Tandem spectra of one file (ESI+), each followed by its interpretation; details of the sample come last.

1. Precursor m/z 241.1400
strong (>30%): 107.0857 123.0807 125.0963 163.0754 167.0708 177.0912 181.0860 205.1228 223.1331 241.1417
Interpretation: Formula: undetermined. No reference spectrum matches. RT = 4.7 min

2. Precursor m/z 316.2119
strong (>30%): 109.0650 [C7H9O+] 153.0915 [C9H13O2+] 193.1223 217.1230 [C14H17O2+ (loss of C2H13NO3)] 235.1331 [C14H19O3+ (loss of C2H11NO2)] 245.1181 253.1434 [C14H21O4+ (loss of C2H9NO)] 263.1283 281.1381 299.1490
Interpretation: Tentative composition C16H30NO5+. Another ion of the same compound would help confirm this. (p = 0.76). RT = 4.7 min

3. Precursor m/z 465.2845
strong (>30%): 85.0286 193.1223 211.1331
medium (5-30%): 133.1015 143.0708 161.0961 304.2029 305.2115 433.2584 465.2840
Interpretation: Precursor loses CH4O to 433.2584. Formula candidates: C26H41O7+ (100% of fragment height). If right, neutral C26H40O7, [M+H]+. Under C26H41O7+: fragment formulas: 433.2584 C25H37O6+, 305.2115 C19H29O3+, 211.1331 C12H19O3+, 193.1223 C12H17O2+, 161.0961 C11H13O+, 143.0708 C7H11O3+, 133.1015 C10H13+, 85.0286 C4H5O2+. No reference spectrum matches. RT = 4.6 min

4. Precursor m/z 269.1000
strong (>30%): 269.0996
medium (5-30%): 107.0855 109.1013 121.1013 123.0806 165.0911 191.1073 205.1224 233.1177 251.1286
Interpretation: Low-mass fragments fit 123.0806 C8H11O+, 109.1013 C8H13+, 107.0855 C8H11+. Formula: undetermined. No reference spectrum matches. RT = 4.8 min

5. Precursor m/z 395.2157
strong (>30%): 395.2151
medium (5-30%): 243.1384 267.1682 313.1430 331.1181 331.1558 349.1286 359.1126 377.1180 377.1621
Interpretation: The ion is C18H32N2NaO6+. Another ion of the same compound would help confirm this. RT = 4.5 min

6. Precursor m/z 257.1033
strong (>30%): 186.1028 [C11H12N3+ (loss of C2HNO2)] 257.1034 [C13H13N4O2+ precursor]
medium (5-30%): 214.0977 [C12H12N3O+ (loss of HNCO)]
weak (<5%): 129.0548 159.0918 171.0788 179.1075 221.1177 239.1189
Interpretation: Likely Lumiflavin, Cc1cc2nc3c(O)nc(=O)nc-3n(C)c2cc1C (C13H12N4O2, [M+H]+). Class: Pteridines and derivatives. (p = 0.81). RT = 4.5 min.
Possible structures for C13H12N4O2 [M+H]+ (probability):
- 0.81 Lumiflavin, Cc1cc2nc3c(O)nc(=O)nc-3n(C)c2cc1C
- 0.19 none of these

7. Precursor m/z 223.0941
strong (>30%): 163.1119 223.0947 [C10H16NaO4+ precursor]
medium (5-30%): 107.0857 [C8H11+] 121.1013 [C9H13+] 135.0805 [C9H11O+ (loss of CH5NaO3)] 149.0960 [C10H13O+ (loss of H3NaO3)] 163.0753 [C10H11O2+ (loss of H5NaO2)] 167.0704 [C9H11O3+ (loss of CH5NaO)] 177.0909 205.1206
Interpretation: Tentative composition C10H16NaO4+. (p = 0.68). RT = 4.9 min

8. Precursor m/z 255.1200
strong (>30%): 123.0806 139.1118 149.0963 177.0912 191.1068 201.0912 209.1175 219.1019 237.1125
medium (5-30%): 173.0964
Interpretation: Tentative composition C11H20NaO5+. This spectrum alone may not be enough to confirm it. RT = 4.5 min

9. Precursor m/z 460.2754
strong (>30%): 89.0599 [C4H9O2+ (*CCOCCO)] 117.0548 [C5H9O3+]
medium (5-30%): 87.0443 [C4H7O2+] 133.0861 [C6H13O3+ (*CCOCCOCCO)] 161.0812 [C7H13O4+] 177.1119 [C8H17O4+ (*CCOCCOCCOCCO)] 443.2484 [C19H39O11+ (loss of NH3)]
weak (<5%): 460.2782 [C19H42NO11+ precursor]
Interpretation: Likely COC(=O)COCCOCCOCCOCCOCCOCCOCCOCCO (C19H38O11, [M+NH4]+). Class: Carboxylic acids and derivatives. (p = 0.74). RT = 4.6 min.
Possible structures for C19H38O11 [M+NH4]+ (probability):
- 0.74 COC(=O)COCCOCCOCCOCCOCCOCCOCCOCCO
- 0.05 O=C(O)CCOCCOCCOCCOCCOCCOCCOCCOCCO
- 0.21 none of these

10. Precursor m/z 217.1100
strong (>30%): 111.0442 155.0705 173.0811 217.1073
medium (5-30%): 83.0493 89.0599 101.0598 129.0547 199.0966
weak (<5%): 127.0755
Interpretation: Low-mass fragments fit 83.0493 C5H7O+. Formula: undetermined. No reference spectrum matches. RT = 4.8 min

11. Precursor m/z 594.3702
strong (>30%): 87.0442 [C4H7O2+] 89.0598 [C4H9O2+] 133.0862 [C6H13O3+]
medium (5-30%): 113.0599 [C6H9O2+] 131.0705 [C6H11O3+] 177.1120 [C8H17O4+]
weak (<5%): 95.0494 [C6H7O+] 157.0865 175.0968 393.9864
Interpretation: Likely formula C25H52O14 ([M+NH4]+, ion C25H56NO14+). (p = 0.78). RT = 4.5 min

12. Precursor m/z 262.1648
strong (>30%): 107.0854 [C8H11+] 123.0813 [C8H11O+] 136.0763 [C8H10NO+] 149.0964 [C10H13O+] 157.0866 [C8H13O3+] 162.0914 [C10H12NO+] 227.0919 227.1281 [C12H19O4+ (loss of H2O + NH3)] 244.0977 244.1339
Interpretation: Tentative composition C12H24NO5+. Another ion of the same compound would help confirm this. (p = 0.60). RT = 4.6 min

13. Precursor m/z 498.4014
strong (>30%): 453.3442 [C23H49O8+ (loss of C2H7N)]
medium (5-30%): 100.1122 182.1541 [C11H20NO+] 209.1652 210.1493 [C12H20NO2+] 226.1915 336.2281 435.3334 [C23H47O7+ (loss of C2H9NO)]
weak (<5%): 326.2798
Interpretation: Tentative composition C25H56NO8+. This spectrum alone may not be enough to confirm it. (p = 0.60). RT = 4.7 min.
Possible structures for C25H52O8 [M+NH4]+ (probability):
- 0.35 CCCCCCCCCCCOCCOCCOCCOCCOCCOCCOCCO
- 0.65 none of these

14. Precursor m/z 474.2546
strong (>30%): 103.0391 [C4H7O3+] 117.0547 [C5H9O3+ (*CCOCC(=O)OC)]
medium (5-30%): 87.0442 [C4H7O2+] 89.0598 [C4H9O2+] 103.0754 [C5H11O2+] 147.0653 [C6H11O4+] 161.0810 [C7H13O4+ (*CCOCCOCC(=O)OC)]
weak (<5%): 133.0860 [C6H13O3+] 147.1016 235.1180
Interpretation: Likely COC(=O)COCCOCCOCCOCCOCCOCCOCCOCC(=O)O (C19H36O12, [M+NH4]+). Class: Carboxylic acids and derivatives. (p = 0.72). RT = 4.7 min.
Possible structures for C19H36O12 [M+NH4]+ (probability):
- 0.72 COC(=O)COCCOCCOCCOCCOCCOCCOCCOCC(=O)O
- 0.28 none of these

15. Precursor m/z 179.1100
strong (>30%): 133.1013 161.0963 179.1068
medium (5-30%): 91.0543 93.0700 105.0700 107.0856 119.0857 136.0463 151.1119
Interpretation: Formula: undetermined. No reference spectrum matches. RT = 4.9 min

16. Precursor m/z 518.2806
strong (>30%): 103.0390 [C4H7O3+] 117.0547 [C5H9O3+]
medium (5-30%): 87.0442 [C4H7O2+] 89.0598 [C4H9O2+] 103.0754 [C5H11O2+] 133.0859 [C6H13O3+] 147.0653 [C6H11O4+] 161.0811 [C7H13O4+]
weak (<5%): 147.1015 518.2817 [C21H44NO13+ precursor]
Interpretation: [M+NH4]+ of C21H40O13; best candidate, uncertain: COC(=O)COCCOCCOCCOCCOCCOCCOCCOCCOCC(=O)O. Class: Carboxylic acids and derivatives. (p = 0.67). RT = 4.9 min.
Possible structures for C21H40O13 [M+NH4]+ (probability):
- 0.67 COC(=O)COCCOCCOCCOCCOCCOCCOCCOCCOCC(=O)O
- 0.33 none of these

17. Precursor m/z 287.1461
strong (>30%): 136.0757 164.0710 287.1461 [C10H19N6O4+ precursor]
medium (5-30%): 97.0648 [C6H9O+] 107.0856 109.0649 123.0812 173.0787 198.0762 215.1255 [C7H15N6O2+ (loss of C3H4O2)]
Interpretation: Tentative composition C10H19N6O4+. (p = 0.65). RT = 4.8 min.
Possible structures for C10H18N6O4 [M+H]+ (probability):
- 0.40 5,6-bis(azidomethyl)-2,3-dimethoxy-2,3-dimethyl-1,4-dioxane, COC1(C)OC(CN=[N+]=[N-])C(CN=[N+]=[N-])OC1(C)OC
- 0.60 none of these

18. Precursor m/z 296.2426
strong (>30%): 117.0911 [C6H13O2+] 251.1856 [C12H27O5+ (loss of C2H7N)]
medium (5-30%): 135.1013 [C6H15O3+] 175.1328 278.1033 278.1408 278.1756 278.2100
weak (<5%): 85.0650 [C5H9O+] 250.1449
Interpretation: [M+NH4]+ of C14H30O5; best candidate, uncertain: CCOCC(C)OCC(C)OCC(C)OCC(C)O. Class: Organooxygen compounds. (p = 0.60). RT = 4.6 min.
Possible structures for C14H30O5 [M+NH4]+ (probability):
- 0.60 CCOCC(C)OCC(C)OCC(C)OCC(C)O
- 0.06 2-[2-[2-(2-ethoxypropoxy)propoxy]propoxy]propan-1-ol, CCOC(C)COC(C)COC(C)COC(C)CO
- 0.34 none of these

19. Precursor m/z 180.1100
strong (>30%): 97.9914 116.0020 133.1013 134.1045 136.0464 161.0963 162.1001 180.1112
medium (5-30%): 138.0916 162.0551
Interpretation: Tentative composition C11H15O2+. The selected precursor is its M+1 isotope peak. RT = 4.9 min

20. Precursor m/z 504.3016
strong (>30%): 89.0598 [C4H9O2+ (*CCOCCO)] 117.0548 [C5H9O3+]
medium (5-30%): 133.0860 [C6H13O3+ (*CCOCCOCCO)] 161.0812 [C7H13O4+] 177.1125 [C8H17O4+ (*CCOCCOCCOCCO)]
weak (<5%): 87.0442 [C4H7O2+] 120.0809 131.0706 487.2760 [C21H43O12+ (loss of NH3)]
Interpretation: Likely COC(=O)COCCOCCOCCOCCOCCOCCOCCOCCOCCO (C21H42O12, [M+NH4]+). Class: Carboxylic acids and derivatives. (p = 0.79). RT = 4.8 min.
Possible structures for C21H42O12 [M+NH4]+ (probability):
- 0.79 COC(=O)COCCOCCOCCOCCOCCOCCOCCOCCOCCO
- 0.21 none of these

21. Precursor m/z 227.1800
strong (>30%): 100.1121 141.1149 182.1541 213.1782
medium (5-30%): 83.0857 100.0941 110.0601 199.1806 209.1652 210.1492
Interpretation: Low-mass fragments fit 83.0857 C6H11+. Formula: undetermined. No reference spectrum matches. RT = 4.6 min

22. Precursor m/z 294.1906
strong (>30%): 102.0550 117.0911 [C6H13O2+]
medium (5-30%): 111.0443 [C6H7O2+] 161.0821 175.1332 [C9H19O3+] 217.1070 [C10H17O5+ (loss of C3H11NO)] 234.1142 248.1293 276.0877 276.1232
Interpretation: Tentative composition C13H28NO6+. This scan alone may not settle the call. (p = 0.79). RT = 4.8 min

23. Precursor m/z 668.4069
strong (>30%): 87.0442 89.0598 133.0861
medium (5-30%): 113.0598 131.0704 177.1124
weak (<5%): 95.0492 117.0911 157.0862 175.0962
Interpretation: Low-mass fragments fit 133.0861 C6H13O3+, 131.0704 C6H11O3+, 113.0598 C6H9O2+, 89.0598 C4H9O2+, 87.0442 C4H7O2+. Possible markers: 133.0861 (polyethylene glycol unit), 89.0598 (polyethylene glycol unit). Formula: undetermined. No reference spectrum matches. RT = 4.5 min

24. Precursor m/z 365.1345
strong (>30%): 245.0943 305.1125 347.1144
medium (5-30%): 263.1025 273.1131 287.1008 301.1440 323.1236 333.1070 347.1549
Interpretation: Precursor loses C2H2O to 323.1236, C2H4O2 to 305.1125. Formula: undetermined. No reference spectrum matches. RT = 4.4 min

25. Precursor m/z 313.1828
strong (>30%): 111.0265 [C6H7S+] 141.0369 [C7H9OS+] 157.0321 [C7H9O2S+] 295.1727 [C17H27O2S+ (loss of H2O)] 313.1839 [C17H29O3S+ precursor]
medium (5-30%): 97.0107 [C5H5S+] 113.0420 [C6H9S+] 117.0548 [C5H9O3+] 145.1012 [C11H13+] 159.0476 [C7H11O2S+]
Interpretation: Tentative composition C17H29O3S+. This scan alone may not settle the call. (p = 0.82). RT = 4.4 min

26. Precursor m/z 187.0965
strong (>30%): 81.0700 [C6H9+] 95.0857 [C7H11+ (loss of C2H4O4)] 99.0806 [C6H11O+ (loss of C3H4O3)] 109.0650 [C7H9O+ (loss of C2H6O3)] 113.0598 [C6H9O2+ (loss of C3H6O2)] 123.1170 127.0755 [C7H11O2+ (loss of C2H4O2)] 151.1120 155.0706 [C8H11O3+ (loss of CH4O)] 169.1225
Interpretation: Likely formula C9H14O4 ([M+H]+, ion C9H15O4+). (p = 0.76). RT = 4.8 min

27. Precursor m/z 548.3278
strong (>30%): 89.0598 [C4H9O2+ (*CCOCCO)] 117.0547 [C5H9O3+]
medium (5-30%): 87.0442 [C4H7O2+] 133.0860 [C6H13O3+ (*CCOCCOCCO)] 161.0809 [C7H13O4+] 177.1122 [C8H17O4+ (*CCOCCOCCOCCO)]
weak (<5%): 531.3011
Interpretation: Likely COC(=O)COCCOCCOCCOCCOCCOCCOCCOCCOCCOCCO (C23H46O13, [M+NH4]+). Class: Carboxylic acids and derivatives. (p = 0.73). RT = 4.9 min.
Possible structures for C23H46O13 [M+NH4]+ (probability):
- 0.73 COC(=O)COCCOCCOCCOCCOCCOCCOCCOCCOCCOCCO
- 0.04 O=C(O)CCOCCOCCOCCOCCOCCOCCOCCOCCOCCOCCO
- 0.23 none of these

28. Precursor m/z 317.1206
strong (>30%): 317.1228 [C12H22NaO8+ precursor]
weak (<5%): 81.0700 [C6H9+] 93.0700 [C7H9+] 95.0856 [C7H11+] 107.0856 [C8H11+] 121.0649 [C8H9O+] 123.1166 [C9H15+] 173.1325 181.0867 [C10H13O3+] 259.1522
Interpretation: Likely formula C12H22O8 ([M+Na]+, ion C12H22NaO8+). Another ion of the same compound would help confirm this. (p = 0.77). RT = 4.4 min

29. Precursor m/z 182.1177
strong (>30%): 124.0759 [C7H10NO+ (loss of C3H6O)]
medium (5-30%): 164.0428 165.0745 182.1175 [C10H16NO2+ precursor]
weak (<5%): 136.0755 137.0790 140.1072 164.0697 164.1065
Interpretation: Likely formula C10H15NO2 ([M+H]+, ion C10H16NO2+). (p = 0.79). RT = 4.5 min

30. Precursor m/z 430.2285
strong (>30%): 103.0391 [C4H7O3+] 117.0547 [C5H9O3+ (*CCOCC(=O)OC)]
medium (5-30%): 87.0442 [C4H7O2+] 89.0599 [C4H9O2+] 103.0754 [C5H11O2+] 161.0811 [C7H13O4+ (*CCOCCOCC(=O)OC)]
weak (<5%): 133.0860 [C6H13O3+] 147.0653 [C6H11O4+] 147.1018 430.2259 [C17H36NO11+ precursor]
Interpretation: Likely COC(=O)COCCOCCOCCOCCOCCOCCOCC(=O)O (C17H32O11, [M+NH4]+). Class: Carboxylic acids and derivatives. (p = 0.74). RT = 4.5 min.
Possible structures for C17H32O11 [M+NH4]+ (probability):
- 0.74 COC(=O)COCCOCCOCCOCCOCCOCCOCC(=O)O
- 0.26 none of these

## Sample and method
Sample origin: Pseudo-nitzschia hasleana
Acquired on: Q-Exactive
Study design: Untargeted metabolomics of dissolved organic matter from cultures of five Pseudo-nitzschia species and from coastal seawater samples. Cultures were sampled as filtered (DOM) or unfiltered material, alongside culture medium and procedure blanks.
This injection: material: culture dissolved organic matter; extract: filtered (DOM)
Data set: Pseudonitzschia Metabolomes
Keywords: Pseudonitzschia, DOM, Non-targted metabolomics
